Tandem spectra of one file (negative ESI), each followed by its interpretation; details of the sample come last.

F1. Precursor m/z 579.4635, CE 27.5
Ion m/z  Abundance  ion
225.1860  1.00  C14H25O2-
226.1895  0.07
Call: Ion formula probably C35H63O6-. Estimated probability 0.89.

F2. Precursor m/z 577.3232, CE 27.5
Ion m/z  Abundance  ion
57.0344  0.04
58.0058  0.03
59.0138  0.30  C2H3O2-
61.9883  0.27
71.0138  0.10  C3H3O2-
71.0502  0.02
73.0296  0.08  C3H5O2-
83.0141  0.02
85.0296  0.05  C4H5O2-
87.0452  0.35  C4H7O2-
89.0244  0.09  C3H5O3-
96.9601  0.05
99.0088  0.03
101.0245  0.05  C4H5O3-
113.0246  0.03
125.0244  0.02
127.0039  0.04
141.0919  0.03
143.0717  0.02
151.1130  0.05  C10H15O-
167.1077  0.02
169.1236  0.17  C10H17O2-
189.0041  0.03
191.0563  0.03
233.0658  0.03
251.2016  0.05  C16H27O2-
253.0926  0.11  C9H17O8-
253.2172  0.07  C16H29O2-
263.1652  0.04  C16H23O3-
281.1759  0.20  C16H25O4-
282.1786  0.03
293.0880  0.09  C11H17O9-
355.2490  1.00  C20H35O5-
356.2525  0.15
379.2478  0.02
577.3188  0.02  C28H49O12- (precursor)
Call: Ion formula probably C28H49O12-. Estimated probability 0.87.

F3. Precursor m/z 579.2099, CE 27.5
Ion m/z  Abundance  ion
59.0138  1.00  C2H3O2-
126.9047  0.05
175.0402  0.02
255.0295  0.03
269.0830  0.02
281.0824  0.03
284.0311  0.03
285.0399  0.06  C15H9O6-
286.0436  0.03
287.0463  0.03
294.0902  0.02
297.0772  0.09  C17H13O5-
309.0766  0.12  C18H13O5-
309.1127  0.05  C19H17O4-
312.1002  0.09
323.0924  0.03
324.1005  0.09
327.1237  0.44  C19H19O5-
328.1269  0.05
339.1237  0.42  C20H19O5-
340.1275  0.05
432.0988  0.02
433.1034  0.02
Call: [M+CH3COO]- of C26H32O11; probably Dehydrodiconiferyl alcohol 4-O-beta-D-glucopyranoside, COc1cc(C2Oc3c(OC)cc(C=CCO)cc3C2CO)ccc1OC1OC(CO)C(O)C(O)C1O or a near isomer. Likely class: 2-arylbenzofuran flavonoids. Estimated probability 0.80.
Ranked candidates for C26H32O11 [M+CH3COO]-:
  0.36 Dehydrodiconiferyl alcohol 4-O-beta-D-glucopyranoside, COc1cc(C2Oc3c(OC)cc(C=CCO)cc3C2CO)ccc1OC1OC(CO)C(O)C(O)C1O
  0.10 COc1cc(C2Oc3c(OC)cc(C=CCO)cc3C2COC2OC(CO)C(O)C(O)C2O)ccc1O
  0.10 COc1cc(C2Oc3c(OC)cc(C=CCOC4OC(CO)C(O)C(O)C4O)cc3C2CO)ccc1O
  0.04 COc1cc(C2Oc3c(OC)cc(C4(O)CC4)cc3C2CO)ccc1OC1OC(CO)C(O)C(O)C1O
  0.40 none of these

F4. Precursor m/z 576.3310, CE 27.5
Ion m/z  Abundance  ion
59.0138  0.29  C2H3O2-
78.9591  0.28  O3P-
152.9960  0.05  C3H6O5P-
168.0432  0.05  C4H11NO4P-
224.0692  0.11  C7H15NO5P-
242.0799  0.03
277.2171  1.00  C18H29O2-
278.2205  0.12
502.2935  0.90  C25H45NO7P-
503.2970  0.14
Call: Ion C28H51NO9P-, likely [M+CH3COO]- of C26H48NO7P; structure open. Likely class: Glycerophospholipids. Estimated probability 0.85.

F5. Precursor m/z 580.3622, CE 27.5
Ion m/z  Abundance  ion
59.0138  0.20  C2H3O2-
61.9883  0.03
78.9591  0.47  O3P-
99.9258  0.04
115.9210  0.11
116.9286  0.09
152.9960  0.10  C3H6O5P-
168.0431  0.03
171.0065  0.04
179.8923  0.11
180.8999  0.09
196.8949  0.17
224.0691  0.08  C7H15NO5P-
235.9181  0.04
236.9261  0.09
242.0803  0.02
281.2484  1.00  C18H33O2-
282.2520  0.10
310.9639  0.02
506.3247  0.69  C25H49NO7P-
507.3284  0.10
563.1729  0.03
Call: Tentatively the lipid LPC 18:1 (C26H52NO7P, [M+CH3COO]-). Estimated probability 0.56.

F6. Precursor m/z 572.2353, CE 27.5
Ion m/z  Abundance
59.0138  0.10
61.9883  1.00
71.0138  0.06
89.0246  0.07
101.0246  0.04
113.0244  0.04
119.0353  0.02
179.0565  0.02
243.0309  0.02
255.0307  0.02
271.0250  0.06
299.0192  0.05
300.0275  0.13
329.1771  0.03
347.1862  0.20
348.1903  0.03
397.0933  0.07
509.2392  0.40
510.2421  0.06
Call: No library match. No confident formula. Small ions: 89.0246 C3H5O3-, 71.0138 C3H3O2-, 59.0138 C2H3O2-.

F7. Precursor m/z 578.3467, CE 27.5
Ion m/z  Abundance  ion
59.0138  0.17  C2H3O2-
78.9591  0.06  O3P-
80.9652  0.05
242.0801  0.02
279.2328  1.00  C18H31O2-
280.2364  0.11
504.3093  0.33  C25H47NO7P-
505.3127  0.06
Call: Tentatively the lipid LPC 18:2 (C26H50NO7P, [M+CH3COO]-). Estimated probability 0.50.

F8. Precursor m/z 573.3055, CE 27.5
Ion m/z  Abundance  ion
59.0138  0.28  C2H3O2-
61.9883  0.09
71.0138  0.21  C3H3O2-
72.9932  0.03  C2HO3-
73.0294  0.08  C3H5O2-
83.0140  0.05  C4H3O2-
85.0296  0.08  C4H5O2-
87.0089  0.03  C3H3O3-
89.0245  0.15  C3H5O3-
96.9602  0.09
99.0091  0.03  C4H3O3-
99.9259  0.03
101.0246  0.16  C4H5O3-
107.0142  0.03
113.0246  0.09  C5H5O3-
115.9210  0.04
116.9287  0.19
119.0350  0.06  C4H7O4-
131.0354  0.03  C5H7O4-
143.0352  0.03  C6H7O4-
151.0038  0.08
161.0456  0.08  C6H9O5-
178.9987  0.06
179.0562  0.13  C6H11O6-
217.1447  0.04  C11H21O4-
221.0666  0.13  C8H13O7-
319.1761  0.06  C15H27O7-
363.2026  0.04  C17H31O8-
379.0832  0.04
379.1971  0.28  C17H31O9-
380.2023  0.04
397.0931  0.10
519.3167  0.08
537.3276  0.21
538.3323  0.04
573.3055  1.00  C32H45O9- (precursor)
Call: Ion formula probably C32H45O9-. Estimated probability 0.59.

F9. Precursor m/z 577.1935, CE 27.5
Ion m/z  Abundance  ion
59.0138  1.00  C2H3O2-
71.0138  0.06  C3H3O2-
73.0295  0.06  C3H5O2-
83.0139  0.04
85.0295  0.03
87.0089  0.04
89.0246  0.03
96.9603  0.04
98.9561  0.02
99.0088  0.04
101.0245  0.04  C4H5O3-
113.0247  0.04  C5H5O3-
127.0038  0.06  C5H3O4-
135.0456  0.03
189.0041  0.07  C6H5O7-
251.0707  0.02
267.0661  0.05  C16H11O4-
279.0659  0.13  C17H11O4-
291.0662  0.08  C18H11O4-
292.0732  0.03
294.0891  0.03
295.0612  0.18  C17H11O5-
306.0895  0.08
307.0613  0.26  C18H11O5-
308.0639  0.02
310.0844  0.16  C18H14O5-•
321.0770  0.03
322.0844  0.16  C19H14O5-•
325.1079  0.52  C19H17O5-
326.1111  0.07
337.1080  0.82  C20H17O5-
338.1116  0.12
373.2581  0.03
517.3015  0.16
533.0832  0.02
535.3170  0.03
Call: Ion C28H33O13-, likely [M+CH3COO]- of C26H30O11; structure open. Estimated probability 0.85.
Ranked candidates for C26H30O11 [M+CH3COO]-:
  0.11 COc1cc(C2Oc3c(OC)cc(C=CC=O)cc3C2COC2OC(CO)C(O)C(O)C2O)ccc1O
  0.89 none of these

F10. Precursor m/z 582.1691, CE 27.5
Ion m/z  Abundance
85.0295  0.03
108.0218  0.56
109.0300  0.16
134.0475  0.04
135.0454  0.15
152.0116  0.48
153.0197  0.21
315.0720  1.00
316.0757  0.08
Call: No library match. No confident formula. Small ions: 109.0300 C6H5O2-.

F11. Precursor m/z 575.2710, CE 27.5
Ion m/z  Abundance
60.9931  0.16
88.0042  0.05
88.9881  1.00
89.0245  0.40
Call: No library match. Formula candidates: C28H39N4O9- (score 0.23, explains 95%). Small ions: 89.0245 C3H5O3-. Often a marker: 89.0245 (lactate); isomers are possible.

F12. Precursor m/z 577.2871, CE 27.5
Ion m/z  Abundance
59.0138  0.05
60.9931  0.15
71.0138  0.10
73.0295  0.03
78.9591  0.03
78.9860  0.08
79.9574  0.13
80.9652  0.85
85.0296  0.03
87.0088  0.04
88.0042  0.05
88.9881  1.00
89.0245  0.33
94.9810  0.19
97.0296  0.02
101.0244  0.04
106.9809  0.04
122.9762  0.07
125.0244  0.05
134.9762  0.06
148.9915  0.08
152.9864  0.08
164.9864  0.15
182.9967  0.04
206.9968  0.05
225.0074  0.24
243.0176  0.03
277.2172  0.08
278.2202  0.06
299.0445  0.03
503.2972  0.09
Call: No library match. No confident formula. Small ions: 89.0245 C3H5O3-, 71.0138 C3H3O2-, 59.0138 C2H3O2-. Often a marker: 89.0245 (lactate); isomers are possible.

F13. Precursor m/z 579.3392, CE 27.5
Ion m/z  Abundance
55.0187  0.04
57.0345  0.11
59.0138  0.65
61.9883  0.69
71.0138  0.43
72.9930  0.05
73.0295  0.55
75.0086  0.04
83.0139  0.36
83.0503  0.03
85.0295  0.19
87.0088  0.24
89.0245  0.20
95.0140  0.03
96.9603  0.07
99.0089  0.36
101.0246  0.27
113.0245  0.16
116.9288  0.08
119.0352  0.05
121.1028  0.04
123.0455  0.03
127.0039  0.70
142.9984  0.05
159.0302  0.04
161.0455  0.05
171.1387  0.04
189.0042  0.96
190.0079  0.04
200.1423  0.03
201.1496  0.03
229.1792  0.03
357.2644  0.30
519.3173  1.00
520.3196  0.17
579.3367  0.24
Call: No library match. No confident formula. Small ions: 127.0039 C5H3O4-, 119.0352 C4H7O4-, 113.0245 C5H5O3-, 101.0246 C4H5O3-, 99.0089 C4H3O3-, 89.0245 C3H5O3-, 87.0088 C3H3O3-, 85.0295 C4H5O2-, 83.0139 C4H3O2-, 73.0295 C3H5O2-, 71.0138 C3H3O2-, 59.0138 C2H3O2-, 57.0345 C3H5O-. Often a marker: 113.0245 (hexuronic acid or hexose fragment), 89.0245 (lactate); isomers are possible.

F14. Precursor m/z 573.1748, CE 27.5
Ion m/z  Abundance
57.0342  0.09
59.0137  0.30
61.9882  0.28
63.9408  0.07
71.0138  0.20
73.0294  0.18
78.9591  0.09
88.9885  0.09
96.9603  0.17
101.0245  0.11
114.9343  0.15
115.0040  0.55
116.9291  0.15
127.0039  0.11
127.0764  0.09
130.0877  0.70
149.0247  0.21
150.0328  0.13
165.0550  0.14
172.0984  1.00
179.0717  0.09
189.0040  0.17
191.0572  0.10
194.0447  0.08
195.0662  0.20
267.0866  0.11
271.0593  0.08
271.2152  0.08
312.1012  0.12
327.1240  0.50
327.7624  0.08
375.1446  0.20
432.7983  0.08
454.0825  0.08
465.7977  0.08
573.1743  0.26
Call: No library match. No confident formula. Small ions: 172.0984 C8H14NO3-, 130.0877 C6H12NO2-, 127.0764 C7H11O2-, 127.0039 C5H3O4-, 115.0040 C4H3O4-, 101.0245 C4H5O3-, 73.0294 C3H5O2-, 71.0138 C3H3O2-, 59.0137 C2H3O2-, 57.0342 C3H5O-.

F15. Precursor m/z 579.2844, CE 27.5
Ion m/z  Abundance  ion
59.0138  0.05  C2H3O2-
71.0138  0.11  C3H3O2-
73.0295  0.02
78.9591  0.04
78.9860  0.05  CH3O2S-
79.9574  0.09
80.9652  0.62  HO3S-
85.0295  0.04  C4H5O2-
87.0089  0.07  C3H3O3-
89.0245  0.03  C3H5O3-
94.9809  0.15  CH3O3S-
96.9602  0.12  HO4S-
97.0294  0.02
101.0246  0.04  C4H5O3-
106.9811  0.03  C2H3O3S-
113.0246  0.03  C5H5O3-
122.9761  0.02
125.0246  0.04  C6H5O3-
134.9762  0.04  C3H3O4S-
148.9916  0.06  C4H5O4S-
152.9858  0.04  C3H5O5S-
152.9963  0.01
164.9864  0.11  C4H5O5S-
206.9970  0.02
225.0074  0.16  C6H9O7S-
245.0430  0.02
255.2327  0.10  C16H31O2-
269.2483  0.05  C17H33O2-
279.2324  0.02
281.2485  0.04  C18H33O2-
299.0432  0.03
323.0990  0.02  C12H19O10-
341.1091  0.05  C12H21O11-
481.2595  0.02
506.3239  0.03
579.2841  1.00  C27H47O11S- (precursor)
Call: Likely the lipid SQMG 18:2 (C27H48O11S, [M-H]-). Estimated probability 0.83.

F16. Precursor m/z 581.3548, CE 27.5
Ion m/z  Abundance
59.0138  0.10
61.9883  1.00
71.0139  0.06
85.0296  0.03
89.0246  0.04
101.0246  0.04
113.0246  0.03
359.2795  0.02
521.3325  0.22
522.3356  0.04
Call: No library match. No confident formula. Small ions: 71.0139 C3H3O2-, 59.0138 C2H3O2-.

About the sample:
Study organism: Coriandrum sativum
Instrument: Q Exactive
Dataset: Reference metabolome of Coriandrum sativum, several tissues, redundant spectra removed
